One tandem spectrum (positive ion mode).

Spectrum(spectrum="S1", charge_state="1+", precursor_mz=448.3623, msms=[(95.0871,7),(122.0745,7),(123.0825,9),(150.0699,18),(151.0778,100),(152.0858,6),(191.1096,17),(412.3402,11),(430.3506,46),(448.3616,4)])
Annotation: Tentative composition C24H50NO6+. A better scan would help confirm this. Some main peaks are unassigned, so the spectrum may be mixed. RT 493 s.

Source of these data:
Organism or sample type: Mus musculus
MS platform: Q Exactive
Data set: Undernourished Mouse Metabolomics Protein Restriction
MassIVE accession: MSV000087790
